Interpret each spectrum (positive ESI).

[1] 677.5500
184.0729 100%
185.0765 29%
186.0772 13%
Reads as inorganic or metal-containing ion. This scan alone may not settle the call. It comes off at 15.8 min.

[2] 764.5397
194.9614 100%
522.3185 4%
569.7321 4%
570.5266 58%
591.5399 3%
592.4973 80% (C37H69O3P+•)
610.5424 7%
Tentative composition C40H79NO10P+. This scan alone may not settle the call. It comes off at 15.8 min.

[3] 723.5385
146.9817 17% (C2H5NaO4P+)
500.4826 3%
540.4744 100%
541.4779 20%
664.4675 32% (C36H68NNaO6P+ loss of C3H9N)
665.4709 7%
A weak lead: SM 34:2;O2, C39H77N2O6P, [M+Na]+. It comes off at 15.9 min.

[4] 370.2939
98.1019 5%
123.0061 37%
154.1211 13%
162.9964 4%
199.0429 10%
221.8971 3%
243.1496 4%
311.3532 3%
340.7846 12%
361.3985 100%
Tentative composition C21H40NO4+. This scan alone may not settle the call. Some main peaks are unassigned, so the spectrum may be mixed. It comes off at 16.0 min.

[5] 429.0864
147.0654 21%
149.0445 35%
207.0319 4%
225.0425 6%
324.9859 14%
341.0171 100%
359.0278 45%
Reads as siloxane background ion. It comes off at 16.0 min.

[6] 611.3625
443.1767 12% (C28H28O3P+)
499.2391 100% (C32H36O3P+)
555.3015 25% (C36H44O3P+ loss of C4H8)
Tentative composition C40H52O3P+. Likely class: Benzene and substituted derivatives. It comes off at 16.1 min.
Possible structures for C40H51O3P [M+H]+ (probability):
- CC(C)(C)c1ccc(OP(Oc2ccc(-c3ccccc3)cc2)Oc2ccc(C(C)(C)C)cc2C(C)(C)C)c(C(C)(C)C)c1 (in silico), p=10%
- not listed, p=90%

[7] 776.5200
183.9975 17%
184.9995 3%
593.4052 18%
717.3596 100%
Composition C42H76NNaO8P+; not identified further. This scan alone may not settle the call. Some main peaks are unassigned, so the spectrum may be mixed. It comes off at 16.2 min.

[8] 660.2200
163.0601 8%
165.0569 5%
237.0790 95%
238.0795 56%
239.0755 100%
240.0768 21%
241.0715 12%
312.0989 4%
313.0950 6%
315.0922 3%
No confident formula. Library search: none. It comes off at 16.3 min.

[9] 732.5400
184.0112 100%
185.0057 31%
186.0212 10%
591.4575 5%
Tentative composition C40H77NO8P+. The selected precursor is its M+2 isotope peak. It comes off at 16.6 min.

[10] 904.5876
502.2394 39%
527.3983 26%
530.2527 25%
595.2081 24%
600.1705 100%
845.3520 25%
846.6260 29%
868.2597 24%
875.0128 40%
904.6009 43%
Tentative composition C47H87NO13P+. Some main peaks are unassigned, so the spectrum may be mixed. It comes off at 16.7 min.

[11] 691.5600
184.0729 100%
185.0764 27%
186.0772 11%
Reads as inorganic or metal-containing ion. This scan alone may not settle the call. It comes off at 16.8 min.

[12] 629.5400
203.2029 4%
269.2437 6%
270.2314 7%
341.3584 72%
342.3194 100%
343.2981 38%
Tentative composition C41H71O4+. The selected precursor is its M+2 isotope peak. It comes off at 16.9 min.

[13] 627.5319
91.0538 18% (C7H7+)
93.0695 11% (C7H9+)
95.0851 31% (C7H11+)
105.0695 16% (C8H9+)
109.1009 19% (C8H13+)
119.0853 26% (C9H11+)
133.1010 17% (C10H13+)
203.1792 20% (C15H23+)
341.3043 100% (C21H41O3+)
627.5342 41% (C41H71O4+ (precursor))
Tentative composition C41H71O4+. It comes off at 16.9 min.

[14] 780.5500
183.9919 100% (C7H5O4P+•)
596.4351 7%
719.4024 4%
720.4149 34%
721.3906 16%
Tentative composition C44H79NO8P+. It comes off at 17.4 min.

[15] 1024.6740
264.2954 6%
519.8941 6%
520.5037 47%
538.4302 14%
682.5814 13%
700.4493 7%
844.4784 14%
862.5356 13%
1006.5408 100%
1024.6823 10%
C52H98NO18+; most likely C52H97NO18 as [M+H]+. No structure assigned. Some main peaks are unassigned, so the spectrum may be mixed. It comes off at 17.4 min.

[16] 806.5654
184.0286 100% (C8H9O3P+•)
622.4757 7%
745.5893 3%
746.4954 35%
747.4962 11%
Tentative composition C46H81NO8P+. It comes off at 17.5 min.

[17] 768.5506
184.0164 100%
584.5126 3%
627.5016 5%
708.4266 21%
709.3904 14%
Tentative composition C43H79NO8P+. It comes off at 17.5 min.

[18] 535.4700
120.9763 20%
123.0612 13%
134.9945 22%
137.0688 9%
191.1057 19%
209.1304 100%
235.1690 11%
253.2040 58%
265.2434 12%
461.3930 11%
Composition C34H63O4+; not identified further. This scan alone may not settle the call. Some main peaks are unassigned, so the spectrum may be mixed. It comes off at 17.7 min.

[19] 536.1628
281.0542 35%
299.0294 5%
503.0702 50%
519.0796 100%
Reads as siloxane background ion. This scan alone may not settle the call. It comes off at 18.2 min.

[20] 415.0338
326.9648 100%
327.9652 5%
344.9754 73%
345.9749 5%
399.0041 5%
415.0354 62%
Reads as inorganic or metal-containing ion. It comes off at 18.4 min.

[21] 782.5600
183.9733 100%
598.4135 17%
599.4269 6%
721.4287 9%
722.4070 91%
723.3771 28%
Tentative composition C42H82NNaO8P+. This scan alone may not settle the call. Some main peaks are unassigned, so the spectrum may be mixed. It comes off at 18.8 min.

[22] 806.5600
146.9816 50% (C2H5NaO4P+)
184.0731 23%
601.5187 28% (C39H69O4+)
623.4999 100%
747.4933 59% (C41H73NaO8P+ loss of C3H9N)
806.5666 38% (C44H82NNaO8P+ (precursor))
Likely the lipid PC 36:3 (C44H82NO8P, [M+Na]+). It comes off at 18.9 min.

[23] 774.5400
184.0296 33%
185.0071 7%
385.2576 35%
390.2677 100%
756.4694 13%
Tentative composition C45H77NO7P+. It comes off at 19.6 min.

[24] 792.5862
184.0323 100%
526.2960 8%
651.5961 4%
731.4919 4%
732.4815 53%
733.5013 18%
Tentative composition C46H83NO7P+. This scan alone may not settle the call. It comes off at 19.6 min.

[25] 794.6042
183.9796 100%
611.4198 15%
734.5856 5% (C44H81NO5P+ loss of C2H4O2)
735.4204 69%
Tentative composition C46H85NO7P+. This scan alone may not settle the call. It comes off at 19.7 min.

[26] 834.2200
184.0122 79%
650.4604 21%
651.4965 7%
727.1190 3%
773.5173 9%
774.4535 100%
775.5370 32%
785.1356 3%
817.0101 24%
Reads as siloxane background ion. This scan alone may not settle the call. It comes off at 19.7 min.

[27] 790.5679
146.9815 58% (C2H5NaO4P+)
184.0729 4%
585.5231 28%
605.5500 4% (C39H73O4+)
607.5049 80%
731.4968 100% (C41H73NaO7P+ loss of C3H9N)
790.5706 6% (C44H82NNaO7P+ (precursor))
C44H82NNaO7P+; most likely C44H82NO7P as [M+Na]+. No structure assigned. It comes off at 19.7 min.

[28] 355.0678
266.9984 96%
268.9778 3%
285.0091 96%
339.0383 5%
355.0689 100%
Reads as siloxane background ion. It comes off at 20.1 min.

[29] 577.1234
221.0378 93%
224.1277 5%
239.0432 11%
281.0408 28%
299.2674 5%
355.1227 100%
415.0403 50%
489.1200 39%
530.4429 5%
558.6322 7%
Reads as siloxane background ion. This scan alone may not settle the call. It comes off at 20.1 min.

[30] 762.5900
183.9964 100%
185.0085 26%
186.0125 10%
Tentative composition C42H83NO8P+. The selected precursor is its M+2 isotope peak. It comes off at 20.3 min.

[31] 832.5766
146.9814 40% (C2H5NaO4P+)
341.3041 8% (C21H41O3+)
489.2372 4% (C25H39NaO6P+)
627.5339 15% (C41H71O4+)
649.5148 100%
773.5078 18% (C43H75NaO8P+ loss of C3H9N)
832.5820 5% (C46H84NNaO8P+ (precursor))
A weak lead: PC 38:4, C46H84NO8P, [M+Na]+. It comes off at 20.3 min.

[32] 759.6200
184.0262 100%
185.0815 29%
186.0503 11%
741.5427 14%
Tentative composition C46H83N2O6+. This scan alone may not settle the call. It comes off at 20.4 min.

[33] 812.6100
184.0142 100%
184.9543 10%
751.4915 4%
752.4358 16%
Tentative composition C44H88NNaO8P+. It comes off at 20.6 min.

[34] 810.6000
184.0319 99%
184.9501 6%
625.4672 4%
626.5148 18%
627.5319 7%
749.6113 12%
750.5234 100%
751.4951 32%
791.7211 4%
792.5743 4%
Tentative composition C46H85NO8P+. This scan alone may not settle the call. It comes off at 20.7 min.

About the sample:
Organism: Homo sapiens
MS platform: LTQ Velos ETD
Study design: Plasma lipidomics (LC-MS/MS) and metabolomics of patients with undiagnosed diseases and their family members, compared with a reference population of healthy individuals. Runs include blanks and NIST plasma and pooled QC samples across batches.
Material: blood plasma
Clinical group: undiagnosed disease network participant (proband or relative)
Method: LC-MS/MS lipidomics, positive mode
Data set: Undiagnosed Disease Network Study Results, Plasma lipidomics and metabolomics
